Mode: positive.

{"spectrum": 1, "precursor": 494.4432, "mz": [83.084,113.139,117.091,162.906,169.194,170.194,175.154,193.139,227.237,234.181,239.145,241.159,246.973,285.269,353.270,386.797,411.352,435.864,439.322,446.345,457.281,477.418,478.419,478.805,479.416,492.466], "intensity": [124,133,210,179,147,97,152,90,636,121,178,145,174,84,114,98,91,62,74,131,60,1000,591,28,90,119], "label": ["C6H11+","","C6H13O2+","","C12H25+","","","","C15H31O+","","","","","","","","","","","","","C27H57O6+","","","",""]}
Annotation: Best ion formula, uncertain: C27H60NO6+. Another ion of the same compound would help confirm this. RT = 8.2 min

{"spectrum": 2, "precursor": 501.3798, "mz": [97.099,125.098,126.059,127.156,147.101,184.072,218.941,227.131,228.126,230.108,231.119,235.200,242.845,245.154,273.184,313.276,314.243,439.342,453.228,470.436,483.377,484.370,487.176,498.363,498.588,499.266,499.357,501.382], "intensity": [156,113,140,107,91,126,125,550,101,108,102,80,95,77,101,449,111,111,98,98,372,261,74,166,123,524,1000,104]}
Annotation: Composition C28H53O7+; not identified further. A better scan would help confirm this. Much of the strong signal is not assigned to this ion. RT = 7.8 min

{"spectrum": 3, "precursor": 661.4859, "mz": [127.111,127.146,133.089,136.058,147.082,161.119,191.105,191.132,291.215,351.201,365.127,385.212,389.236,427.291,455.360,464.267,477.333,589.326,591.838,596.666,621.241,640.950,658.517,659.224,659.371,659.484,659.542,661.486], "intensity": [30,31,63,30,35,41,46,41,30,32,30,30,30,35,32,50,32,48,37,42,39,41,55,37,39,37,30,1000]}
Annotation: Best ion formula, uncertain: C34H70NaO10+. Another ion of the same compound would help confirm this. RT = 7.8 min

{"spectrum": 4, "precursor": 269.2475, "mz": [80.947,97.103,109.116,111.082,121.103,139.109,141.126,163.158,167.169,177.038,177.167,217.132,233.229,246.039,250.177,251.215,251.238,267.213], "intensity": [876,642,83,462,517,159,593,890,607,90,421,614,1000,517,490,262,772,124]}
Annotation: Ion C17H33O2+, likely [M+H]+ of C17H32O2; structure open. RT = 7.5 min

{"spectrum": 5, "precursor": 477.4142, "mz": [90.974,99.116,101.093,117.091,127.149,155.179,159.136,174.939,197.119,197.227,225.126,227.239,234.176,266.175,285.283,286.287,303.231,307.287,311.362,343.317,362.818,407.736,416.362,423.361,442.386,461.384,475.340,477.414], "intensity": [214,338,302,758,522,387,254,305,239,486,184,1000,208,230,314,414,205,205,272,172,211,230,233,305,284,172,308,218], "label": ["","C7H15+","","C6H13O2+","C9H19+","C11H23+","","","C11H17O3+","C14H29+","","C15H31O+","","","","","","","","C21H43O3+","","","","","","C26H53O6+","","C27H57O6+ precursor"]}
Annotation: Ion C27H57O6+, likely [M+H]+ of C27H56O6; structure open. A better scan would help confirm this. RT = 8.2 min.
Structure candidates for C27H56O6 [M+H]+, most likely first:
  CCCCCCCCCCCCOC(C)COC(C)COC(C)COC(C)COC(C)CO: 0.09
  CCCCCCCCCCCCOCC(C)OCC(C)OCC(C)OCC(C)OCC(C)O (in silico): 0.08
  other: 0.83

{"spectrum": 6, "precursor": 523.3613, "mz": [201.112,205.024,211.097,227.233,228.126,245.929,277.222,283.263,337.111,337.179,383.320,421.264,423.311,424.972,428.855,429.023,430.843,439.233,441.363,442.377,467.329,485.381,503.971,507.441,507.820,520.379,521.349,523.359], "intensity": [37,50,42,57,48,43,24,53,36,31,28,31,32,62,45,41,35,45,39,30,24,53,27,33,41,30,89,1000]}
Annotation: Composition C28H52NaO7+; not identified further. Another ion of the same compound would help confirm this. RT = 7.8 min

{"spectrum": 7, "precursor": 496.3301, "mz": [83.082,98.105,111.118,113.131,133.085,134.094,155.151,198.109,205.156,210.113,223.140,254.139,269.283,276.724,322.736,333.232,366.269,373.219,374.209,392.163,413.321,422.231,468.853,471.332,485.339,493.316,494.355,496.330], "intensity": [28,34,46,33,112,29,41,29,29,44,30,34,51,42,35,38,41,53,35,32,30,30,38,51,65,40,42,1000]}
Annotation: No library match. Formula: undetermined. Fragments with one fitting formula: 113.131 C8H17+, 111.118 C8H15+. RT = 7.7 min

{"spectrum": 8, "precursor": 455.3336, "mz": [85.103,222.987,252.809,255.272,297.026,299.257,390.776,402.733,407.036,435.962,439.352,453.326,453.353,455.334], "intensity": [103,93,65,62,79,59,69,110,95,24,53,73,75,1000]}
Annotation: Best ion formula, uncertain: C24H48NaO6+. Another ion of the same compound would help confirm this. RT = 7.7 min

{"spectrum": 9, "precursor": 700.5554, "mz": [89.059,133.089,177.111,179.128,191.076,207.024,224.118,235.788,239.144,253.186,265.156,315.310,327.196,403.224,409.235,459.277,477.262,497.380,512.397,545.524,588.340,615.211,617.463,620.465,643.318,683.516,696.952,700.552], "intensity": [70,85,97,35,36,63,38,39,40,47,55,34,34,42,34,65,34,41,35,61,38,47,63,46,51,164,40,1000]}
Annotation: Best ion formula, uncertain: C36H78NO11+. A better scan would help confirm this. RT = 7.9 min

{"spectrum": 10, "precursor": 435.3668, "mz": [89.057,127.149,133.087,134.093,173.007,177.113,197.822,221.140,239.150,240.162,253.060,269.250,275.164,285.282,286.292,291.209,308.205,319.263,329.298,332.859,335.295,337.274,353.302,379.275,395.252,399.277,417.329,435.368], "intensity": [136,94,400,72,87,85,51,146,347,82,81,69,97,115,53,88,82,71,64,96,75,65,247,65,114,70,61,1000], "label": ["","C9H19+","","","","","","","C10H23O6+","","","","","C18H37O2+","","","","C21H35O2+","","","C22H39O2+","C21H37O3+","C22H41O3+","","","","","C24H51O6+ precursor"]}
Annotation: Ion C24H51O6+, likely [M+H]+ of C24H50O6; structure open. A better scan would help confirm this. RT = 7.4 min.
Structure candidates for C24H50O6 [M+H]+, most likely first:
  CCCCCCCCCCCCCCOCCOCCOCCOCCOCCO: 0.22
  CCCCCCCCOCCOCCOCCOCCOCCOCCCCCC: 0.14
  CCCCCCCOCCOCCOCCOCCOCCOCCCCCCC: 0.06
  CCCCCCCCCCOCCOCCOCCOCCOCCOCCCC: 0.03
  other: 0.55

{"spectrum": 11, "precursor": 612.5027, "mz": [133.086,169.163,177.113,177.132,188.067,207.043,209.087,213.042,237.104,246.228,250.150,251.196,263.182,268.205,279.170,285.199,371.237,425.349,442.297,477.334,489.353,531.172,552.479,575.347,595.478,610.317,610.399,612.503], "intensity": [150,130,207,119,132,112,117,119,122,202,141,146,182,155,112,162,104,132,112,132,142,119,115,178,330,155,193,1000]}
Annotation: Best ion formula, uncertain: C32H70NO9+. A better scan would help confirm this. RT = 7.9 min

{"spectrum": 12, "precursor": 670.5080, "mz": [89.067,131.106,133.083,157.121,206.119,217.177,219.933,221.135,227.090,239.142,241.072,283.263,283.783,284.268,285.272,311.296,341.286,347.222,347.273,407.219,457.314,461.808,503.311,584.994,614.046,653.482,654.534,670.510], "intensity": [49,74,165,46,59,50,48,62,45,46,55,1000,50,179,46,68,63,45,54,54,55,48,43,60,50,149,48,583], "label": ["","C7H15O2+","","C9H17O2+","C12H16NO2+","","","C17H17+","C11H15O5+","C17H19O+","C11H13O6+","C18H35O2+","","","","C20H39O2+","C24H37O+","C21H31O4+","C26H35+","","","","","","","C34H69O11+","","C34H72NO11+ precursor"]}
Annotation: [M+NH4]+ of C34H68O11; a weak lead is CCCCCCCCCCCCCCCC(=O)OCCOCCOCCOCCOCCOCCOCCOCCOCCO or something close to it. A better scan would help confirm this. RT = 7.6 min.
Structure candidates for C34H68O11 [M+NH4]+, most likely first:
  CCCCCCCCCCCCCCCC(=O)OCCOCCOCCOCCOCCOCCOCCOCCOCCO: 0.64
  other: 0.36

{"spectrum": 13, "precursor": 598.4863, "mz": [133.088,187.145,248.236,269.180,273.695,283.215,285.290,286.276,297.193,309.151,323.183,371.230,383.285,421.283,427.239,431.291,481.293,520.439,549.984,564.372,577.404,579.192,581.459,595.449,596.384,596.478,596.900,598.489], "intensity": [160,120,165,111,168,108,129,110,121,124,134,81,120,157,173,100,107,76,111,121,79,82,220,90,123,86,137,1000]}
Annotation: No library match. Formula: undetermined. Losses from the precursor: NH3 to 581.459, C6H6 to 520.439. RT = 7.6 min

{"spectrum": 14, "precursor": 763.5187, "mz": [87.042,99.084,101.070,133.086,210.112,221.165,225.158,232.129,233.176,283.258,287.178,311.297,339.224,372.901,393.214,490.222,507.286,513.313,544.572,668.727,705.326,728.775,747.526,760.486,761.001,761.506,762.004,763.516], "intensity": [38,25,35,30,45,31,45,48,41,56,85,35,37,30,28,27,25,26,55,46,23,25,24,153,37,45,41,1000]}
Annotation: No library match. Formula: undetermined. Fragments with one fitting formula: 101.070 C4H9N2O+, 87.042 C4H7O2+. RT = 7.5 min

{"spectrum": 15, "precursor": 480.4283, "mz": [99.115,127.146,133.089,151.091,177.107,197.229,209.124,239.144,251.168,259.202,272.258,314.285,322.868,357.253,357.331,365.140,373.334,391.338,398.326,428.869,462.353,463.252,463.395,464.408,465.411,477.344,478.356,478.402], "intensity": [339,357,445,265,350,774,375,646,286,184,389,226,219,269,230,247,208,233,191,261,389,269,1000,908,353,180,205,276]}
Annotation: Best ion formula, uncertain: C26H58NO6+. A better scan would help confirm this. RT = 8.0 min

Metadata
Organism: Homo sapiens
Mass spectrometer: maXis
Preparation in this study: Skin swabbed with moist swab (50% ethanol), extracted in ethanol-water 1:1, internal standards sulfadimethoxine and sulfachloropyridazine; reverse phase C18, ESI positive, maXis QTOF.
Run details: material: facial skin swab; extract: ethanol-water 1:1; method: C18 reverse phase, ESI positive, maXis; clinical group: healthy
Dataset: Shiseido skin samples
